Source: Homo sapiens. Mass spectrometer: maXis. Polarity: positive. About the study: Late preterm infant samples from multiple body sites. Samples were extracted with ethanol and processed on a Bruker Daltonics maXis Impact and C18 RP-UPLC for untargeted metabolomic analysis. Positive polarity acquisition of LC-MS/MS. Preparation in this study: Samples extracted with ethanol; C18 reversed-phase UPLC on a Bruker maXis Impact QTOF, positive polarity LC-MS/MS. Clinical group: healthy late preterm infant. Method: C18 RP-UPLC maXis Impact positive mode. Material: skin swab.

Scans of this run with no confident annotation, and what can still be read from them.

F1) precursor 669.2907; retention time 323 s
strong (>30%): 337.1144 549.2473 609.2657 [C32H42NaO10+ (C2H4O2 lost)] 669.2919 [C34H46NaO12+ (precursor)]
medium (5-30%): 157.1053 163.0790 169.1105 227.1474 287.1702 309.1582 [C13H25O8+] 335.1935 337.2440 338.1158 345.2104 [C21H29O4+] 347.1918 353.1039 353.2087 353.2386 355.2521 [C20H35O5+] 371.2203 389.2307 409.1754 [C17H29O11+] 429.2000 489.2202 [C28H34NaO6+ (C6H12O6 lost)] 490.2243 550.2491 609.2150 610.2711 611.2789 [C32H44NaO10+ (C2H2O2 lost)] 622.0466 666.3442 667.3542
ID: Ion formula probably C34H46NaO12+.

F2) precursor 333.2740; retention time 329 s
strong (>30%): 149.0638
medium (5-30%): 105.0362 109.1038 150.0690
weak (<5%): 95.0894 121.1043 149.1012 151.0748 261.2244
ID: Ion formula probably C20H38NaO2+. This ion alone may not settle the call. Much of the strong signal is not assigned to this ion.

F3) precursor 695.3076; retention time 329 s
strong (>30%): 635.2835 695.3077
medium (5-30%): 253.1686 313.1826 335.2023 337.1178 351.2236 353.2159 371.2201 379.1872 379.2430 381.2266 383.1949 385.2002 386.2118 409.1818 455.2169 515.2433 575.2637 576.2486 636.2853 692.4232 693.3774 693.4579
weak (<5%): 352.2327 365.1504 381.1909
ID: Losses from the precursor: C2H4O2 to 635.2835, C6H12O6 to 515.2433.

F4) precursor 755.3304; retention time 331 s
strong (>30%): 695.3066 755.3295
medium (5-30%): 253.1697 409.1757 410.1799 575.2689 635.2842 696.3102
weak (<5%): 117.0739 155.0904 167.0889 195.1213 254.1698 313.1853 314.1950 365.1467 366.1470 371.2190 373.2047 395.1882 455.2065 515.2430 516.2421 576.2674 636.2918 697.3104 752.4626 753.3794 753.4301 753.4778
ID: Losses from the precursor: C2H4O2 to 695.3066, C6H12O6 to 575.2689.

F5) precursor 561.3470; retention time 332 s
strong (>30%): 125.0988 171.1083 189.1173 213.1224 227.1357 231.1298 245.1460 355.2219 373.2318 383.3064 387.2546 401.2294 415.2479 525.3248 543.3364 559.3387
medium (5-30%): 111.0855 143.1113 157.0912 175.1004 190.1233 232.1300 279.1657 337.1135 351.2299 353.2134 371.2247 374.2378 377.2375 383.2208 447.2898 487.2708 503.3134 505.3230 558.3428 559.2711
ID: Losses from the precursor: H2O to 543.3364, 2 H2O to 525.3248.

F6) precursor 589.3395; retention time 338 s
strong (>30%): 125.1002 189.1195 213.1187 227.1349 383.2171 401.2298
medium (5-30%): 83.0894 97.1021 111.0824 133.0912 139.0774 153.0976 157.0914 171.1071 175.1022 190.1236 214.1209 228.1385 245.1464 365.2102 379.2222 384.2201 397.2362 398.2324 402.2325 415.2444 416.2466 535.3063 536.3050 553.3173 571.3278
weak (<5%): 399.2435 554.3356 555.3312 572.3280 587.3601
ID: Losses from the precursor: H2O to 571.3278, 2 H2O to 553.3173, 3 H2O to 535.3063. Fragments with one fitting formula: 111.0824 C7H11O+, 97.1021 C7H13+.

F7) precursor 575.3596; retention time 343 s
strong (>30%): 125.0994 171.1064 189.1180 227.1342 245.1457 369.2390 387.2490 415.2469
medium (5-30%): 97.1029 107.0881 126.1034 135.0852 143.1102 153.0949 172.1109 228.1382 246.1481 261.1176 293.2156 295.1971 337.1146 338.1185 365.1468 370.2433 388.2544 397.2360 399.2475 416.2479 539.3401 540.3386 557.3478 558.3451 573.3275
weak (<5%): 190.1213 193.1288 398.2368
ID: Losses from the precursor: H2O to 557.3478, 2 H2O to 539.3401. Fragments with one fitting formula: 97.1029 C7H13+.

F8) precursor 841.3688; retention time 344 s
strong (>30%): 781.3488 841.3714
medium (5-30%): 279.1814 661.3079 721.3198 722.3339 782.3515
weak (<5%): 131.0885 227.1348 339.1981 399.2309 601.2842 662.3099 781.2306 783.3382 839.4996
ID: Losses from the precursor: C2H4O2 to 781.3488, C6H12O6 to 661.3079.

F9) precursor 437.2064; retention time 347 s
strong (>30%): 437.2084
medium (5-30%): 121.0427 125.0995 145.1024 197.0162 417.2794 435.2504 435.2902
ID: Ion formula probably C23H30N2NaO5+. This ion alone may not settle the call.

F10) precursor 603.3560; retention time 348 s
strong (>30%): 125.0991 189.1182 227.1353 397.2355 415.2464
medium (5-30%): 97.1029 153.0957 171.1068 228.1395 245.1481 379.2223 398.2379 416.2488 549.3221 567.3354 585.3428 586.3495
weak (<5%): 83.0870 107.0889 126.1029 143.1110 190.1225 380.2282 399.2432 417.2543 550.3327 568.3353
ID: Losses from the precursor: H2O to 585.3428, 2 H2O to 567.3354. Fragments with one fitting formula: 97.1029 C7H13+.

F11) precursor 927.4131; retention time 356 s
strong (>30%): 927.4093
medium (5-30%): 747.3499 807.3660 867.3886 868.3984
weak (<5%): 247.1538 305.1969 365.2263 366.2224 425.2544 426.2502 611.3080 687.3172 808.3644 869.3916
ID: Losses from the precursor: C2H4O2 to 867.3886, C6H12O6 to 747.3499.

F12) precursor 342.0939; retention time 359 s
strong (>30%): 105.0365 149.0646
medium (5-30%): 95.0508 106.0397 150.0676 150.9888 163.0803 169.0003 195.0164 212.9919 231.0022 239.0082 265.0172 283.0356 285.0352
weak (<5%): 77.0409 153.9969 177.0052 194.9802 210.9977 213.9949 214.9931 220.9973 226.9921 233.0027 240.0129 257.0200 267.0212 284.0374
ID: Tentative formulas, best first: C14H20N3O3S2+, score 0.15.

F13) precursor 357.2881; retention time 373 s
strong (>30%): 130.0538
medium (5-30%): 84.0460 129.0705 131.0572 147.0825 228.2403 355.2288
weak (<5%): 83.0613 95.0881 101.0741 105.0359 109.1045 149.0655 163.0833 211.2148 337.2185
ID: Fragments with one fitting formula: 84.0460 C4H6NO+. Often a marker: 84.0460 (glutamate or glutamine fragment); isomers are possible. Tentative formulas, best first: C23H37N2O+, score 0.16.

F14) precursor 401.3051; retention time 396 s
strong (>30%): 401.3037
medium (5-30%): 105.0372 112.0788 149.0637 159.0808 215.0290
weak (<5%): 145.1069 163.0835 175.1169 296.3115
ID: Ion formula probably C26H41O3+. This scan alone may not settle the call.

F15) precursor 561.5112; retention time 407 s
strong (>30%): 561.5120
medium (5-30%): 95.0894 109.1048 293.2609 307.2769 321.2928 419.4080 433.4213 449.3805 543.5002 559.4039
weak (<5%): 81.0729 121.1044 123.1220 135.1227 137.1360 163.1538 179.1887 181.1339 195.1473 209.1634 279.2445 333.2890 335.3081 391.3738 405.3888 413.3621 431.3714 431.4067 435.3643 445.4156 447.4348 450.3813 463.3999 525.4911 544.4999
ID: Losses from the precursor: H2O to 543.5002, 2 H2O to 525.4911. Fragments with one fitting formula: 163.1538 C6H19N4O+. Tentative formulas, best first: C34H65N4O2+, score 0.30.

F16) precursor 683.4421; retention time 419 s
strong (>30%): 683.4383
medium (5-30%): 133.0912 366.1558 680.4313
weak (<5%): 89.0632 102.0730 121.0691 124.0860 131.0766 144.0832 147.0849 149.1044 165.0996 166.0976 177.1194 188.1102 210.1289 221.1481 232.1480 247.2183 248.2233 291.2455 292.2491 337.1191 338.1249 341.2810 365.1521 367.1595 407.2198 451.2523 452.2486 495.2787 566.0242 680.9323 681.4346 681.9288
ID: Ion formula probably C35H64NaO11+. This scan alone may not settle the call.
